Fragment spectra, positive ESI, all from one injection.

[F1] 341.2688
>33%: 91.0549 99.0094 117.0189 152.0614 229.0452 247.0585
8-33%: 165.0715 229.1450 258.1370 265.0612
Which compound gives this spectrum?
Fragments with one fitting formula: 91.0549 C7H7+. Often a marker: 91.0549 (benzyl or tropylium); isomers are possible. tR 206 s.

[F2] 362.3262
>33%: 327.2905 [C20H39O3+ loss of H2O + NH3] 345.3010 [C20H41O4+ loss of NH3]
8-33%: 253.2531 [C17H33O+ loss of C3H11NO3] 362.3277 [precursor]
<8%: 57.0731 71.0877 85.1024 95.0864 109.1018 271.2639 [C17H35O2+ loss of C3H9NO2]
Best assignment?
Probably MG 17:0, C20H40O4, as [M+NH4]+. (p = 0.83). tR 186 s.

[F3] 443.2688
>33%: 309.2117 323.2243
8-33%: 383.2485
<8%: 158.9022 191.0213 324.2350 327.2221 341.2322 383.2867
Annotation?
Neutral losses: C2H4O2 to 383.2485. Tentative formulas, best first: C21H39N4O4S+ (97% of fragment height). tR 188 s.

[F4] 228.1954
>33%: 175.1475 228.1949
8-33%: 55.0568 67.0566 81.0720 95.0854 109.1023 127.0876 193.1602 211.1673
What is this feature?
Neutral losses: H2O + NH3 to 193.1602. Fragments with one fitting formula: 109.1023 C8H13+, 95.0854 C7H11+. tR 198 s.

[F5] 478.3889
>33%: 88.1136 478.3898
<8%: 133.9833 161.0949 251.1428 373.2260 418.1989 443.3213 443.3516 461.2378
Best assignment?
The ion is C29H52NO4+. This scan alone may not settle the call. tR 186 s.

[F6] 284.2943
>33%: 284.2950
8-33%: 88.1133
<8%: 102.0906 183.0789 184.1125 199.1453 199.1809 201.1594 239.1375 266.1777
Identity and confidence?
Best ion formula, uncertain: C18H38NO+. tR 204 s.

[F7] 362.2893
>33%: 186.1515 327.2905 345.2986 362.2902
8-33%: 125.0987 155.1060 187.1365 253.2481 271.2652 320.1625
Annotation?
Best ion formula, uncertain: C19H40NO5+. This spectrum alone may not be enough to confirm it. Some main peaks are unassigned, so the spectrum may be mixed. tR 207 s.

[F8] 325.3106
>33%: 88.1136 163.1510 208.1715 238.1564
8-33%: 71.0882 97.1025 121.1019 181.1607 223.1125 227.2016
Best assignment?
Best ion formula, uncertain: C21H41O2+. This scan alone may not settle the call. tR 240 s.

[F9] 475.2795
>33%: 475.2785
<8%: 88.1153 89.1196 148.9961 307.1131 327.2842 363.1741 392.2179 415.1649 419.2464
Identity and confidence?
Best ion formula, uncertain: C22H45NaO7P+. This ion alone may not settle the call. tR 194 s.

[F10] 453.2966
>33%: 327.2894 [C20H39O3+ loss of C2H7O4P] 435.2860
<8%: 57.0743 71.0874 253.2463 271.2616 435.3441 435.3809 436.3762 453.3017 [precursor]
Which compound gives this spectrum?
Best ion formula, uncertain: C22H46O7P+. This scan alone may not settle the call. (p = 0.74). tR 192 s.

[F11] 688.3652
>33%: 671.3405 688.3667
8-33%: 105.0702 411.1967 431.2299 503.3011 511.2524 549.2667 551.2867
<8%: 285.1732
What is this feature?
Neutral losses: NH3 to 671.3405. Fragments with one fitting formula: 105.0702 C8H9+. tR 218 s.

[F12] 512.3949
>33%: 327.2019 379.3583 [C25H47O2+ loss of C4H7NO4] 421.3703 [C27H49O3+ loss of C2H5NO3] 449.3588 467.3729 [C28H51O5+ loss of CH3NO] 477.3460 477.3706 495.3693 [C29H51O6+ loss of NH3]
8-33%: 335.3330 [C23H43O+ loss of C6H11NO5] 407.3592
Best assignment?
C29H54NO6+; most likely C29H50O6 as [M+NH4]+. No structure assigned. (p = 0.84). tR 230 s.

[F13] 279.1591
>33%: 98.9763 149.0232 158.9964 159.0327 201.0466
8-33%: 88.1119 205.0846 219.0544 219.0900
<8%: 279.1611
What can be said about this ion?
Best ion formula, uncertain: C16H23O4+. Possibly formed in the source. Some main peaks are unassigned, so the spectrum may be mixed. tR 222 s.

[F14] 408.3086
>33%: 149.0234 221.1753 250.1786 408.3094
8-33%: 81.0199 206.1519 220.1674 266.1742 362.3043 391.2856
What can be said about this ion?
Neutral losses: NH3 to 391.2856, CH2O2 to 362.3043. Tentative formulas, best first: C22H43NNaO4+ (85% of fragment height). tR 191 s.

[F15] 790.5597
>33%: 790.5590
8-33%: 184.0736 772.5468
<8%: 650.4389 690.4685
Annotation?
Best ion formula, uncertain: C42H81NO10P+. tR 208 s.

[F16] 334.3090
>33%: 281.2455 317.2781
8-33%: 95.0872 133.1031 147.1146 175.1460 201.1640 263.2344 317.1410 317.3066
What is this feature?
Not annotated. tR 193 s.

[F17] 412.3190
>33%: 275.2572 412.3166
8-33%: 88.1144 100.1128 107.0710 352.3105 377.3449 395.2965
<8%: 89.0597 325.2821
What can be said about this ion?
Fragments with one fitting formula: 107.0710 C4H11O3+, 100.1128 C6H14N+. Tentative formulas, best first: C22H42N3O4+ (45% of fragment height). tR 184 s.

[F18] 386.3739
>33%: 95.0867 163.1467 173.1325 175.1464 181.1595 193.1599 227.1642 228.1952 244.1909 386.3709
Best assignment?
Fragments with one fitting formula: 173.1325 C13H17+, 95.0867 C7H11+. tR 193 s.

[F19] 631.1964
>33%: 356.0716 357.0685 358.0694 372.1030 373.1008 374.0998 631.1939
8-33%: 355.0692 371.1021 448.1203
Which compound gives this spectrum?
Tentative formulas, best first: C26H35N2O16+ (96% of fragment height). tR 231 s.

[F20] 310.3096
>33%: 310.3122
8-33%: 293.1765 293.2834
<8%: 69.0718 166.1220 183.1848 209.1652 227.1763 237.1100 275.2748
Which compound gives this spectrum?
Best ion formula, uncertain: C20H40NO+. tR 212 s.

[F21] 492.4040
>33%: 102.1286 [C6H16N+] 492.4023 [precursor]
8-33%: 475.3000
<8%: 101.1057 251.0456 307.1081 363.1717 419.2307 419.2529 432.2544
Identity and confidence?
Best ion formula, uncertain: C28H55NNaO4+. This ion alone may not settle the call. (p = 0.77). tR 202 s.

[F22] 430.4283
>33%: 377.3789 [C26H49O+ loss of 2 H2O + NH3] 395.3887 [C26H51O2+ loss of H2O + NH3]
8-33%: 359.3674 [C26H47+ loss of H9NO3] 430.4238 [precursor]
<8%: 88.1136 135.1172 149.1315 281.2456 311.2932 413.3569
What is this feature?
C26H56NO3+; most likely C26H52O3 as [M+NH4]+. No structure assigned. Likely class: Fatty Acyls. (p = 0.98). tR 221 s.
Candidates for C26H52O3 [M+NH4]+, with the chance of each: 5% 16-hydroxyhexacosanoic acid, CCCCCCCCCCC(O)CCCCCCCCCCCCCCC(=O)O; 4% 17-hydroxyhexacosanoic acid, CCCCCCCCCC(O)CCCCCCCCCCCCCCCC(=O)O; 4% 15-hydroxyhexacosanoic acid, CCCCCCCCCCCC(O)CCCCCCCCCCCCCC(=O)O; 4% 14-hydroxyhexacosanoic acid, CCCCCCCCCCCCC(O)CCCCCCCCCCCCC(=O)O; 4% 20-hydroxyhexacosanoic acid, CCCCCCC(O)CCCCCCCCCCCCCCCCCCC(=O)O; 79% not listed

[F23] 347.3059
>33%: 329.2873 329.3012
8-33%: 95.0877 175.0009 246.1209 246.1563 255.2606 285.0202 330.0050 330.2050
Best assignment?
Best ion formula, uncertain: C20H44O2P+. This scan alone may not settle the call. tR 191 s.

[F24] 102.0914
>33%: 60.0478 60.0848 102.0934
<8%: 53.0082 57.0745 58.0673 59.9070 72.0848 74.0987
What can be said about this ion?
Best ion formula, uncertain: C5H12NO+. tR 185 s.

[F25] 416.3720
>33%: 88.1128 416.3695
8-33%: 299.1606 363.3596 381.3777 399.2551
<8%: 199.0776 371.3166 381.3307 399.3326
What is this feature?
Neutral losses: C2H7N to 371.3166. Fragments with one fitting formula: 88.1128 C5H14N+. tR 205 s.

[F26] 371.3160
>33%: 129.0545 [C6H9O3+] 371.3152 [precursor]
8-33%: 59.0644 88.1150 101.0610 [C5H9O2+] 111.0451 [C6H7O2+] 147.0643 241.1816 [C14H25O3+ loss of C8H18O] 259.1928 [C14H27O4+ loss of C8H16] 326.3288
Annotation?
The ion is C22H43O4+. This scan alone may not settle the call. (p = 0.95). tR 204 s.

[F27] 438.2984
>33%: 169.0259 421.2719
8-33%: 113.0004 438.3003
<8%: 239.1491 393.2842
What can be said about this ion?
Tentative formulas, best first: C21H45NO6P+ (96% of fragment height). Assuming C21H45NO6P+: assigned ions: 421.2719 C21H42O6P+, 169.0259 C4H10O5P+, 113.0004 CH6O4P+. tR 196 s.

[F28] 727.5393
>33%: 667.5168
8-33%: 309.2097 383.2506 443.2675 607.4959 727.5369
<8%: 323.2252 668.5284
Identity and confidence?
Tentative formulas, best first: C40H76N2O7P+ (100% of fragment height). tR 190 s.

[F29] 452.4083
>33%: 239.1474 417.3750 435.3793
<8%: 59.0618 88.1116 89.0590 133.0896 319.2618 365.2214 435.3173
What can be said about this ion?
Best ion formula, uncertain: C28H54NO3+. This ion alone may not settle the call. tR 239 s.

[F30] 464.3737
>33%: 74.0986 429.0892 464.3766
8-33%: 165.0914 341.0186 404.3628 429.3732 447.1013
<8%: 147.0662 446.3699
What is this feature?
Likely siloxane background ion. This scan alone may not settle the call. (p = 0.93). tR 213 s.

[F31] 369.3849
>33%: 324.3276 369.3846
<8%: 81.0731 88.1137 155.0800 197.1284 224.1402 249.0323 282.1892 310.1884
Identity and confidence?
Neutral losses: C2H7N to 324.3276. Tentative formulas, best first: C23H49N2O+ (43% of fragment height). tR 201 s.

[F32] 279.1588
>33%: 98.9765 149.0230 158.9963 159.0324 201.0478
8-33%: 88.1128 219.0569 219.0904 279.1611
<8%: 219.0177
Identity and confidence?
Likely calcium adduct ion: CaC10H27N2O4+. (p = 0.73). tR 201 s.

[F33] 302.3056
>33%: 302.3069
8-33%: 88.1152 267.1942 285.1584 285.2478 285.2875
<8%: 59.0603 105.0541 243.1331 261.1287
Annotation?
Best ion formula, uncertain: C18H40NO2+. This scan alone may not settle the call. tR 190 s.

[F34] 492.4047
>33%: 102.1287 [C6H16N+] 492.4021 [precursor]
8-33%: 475.3009
<8%: 60.0832 100.1124 101.1111 251.0491 307.1087 363.1711 419.2393
Which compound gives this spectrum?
Best ion formula, uncertain: C28H55NNaO4+. This ion alone may not settle the call. (p = 0.60). tR 223 s.

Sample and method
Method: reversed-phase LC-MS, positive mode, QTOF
Run type: pooled QC
Title: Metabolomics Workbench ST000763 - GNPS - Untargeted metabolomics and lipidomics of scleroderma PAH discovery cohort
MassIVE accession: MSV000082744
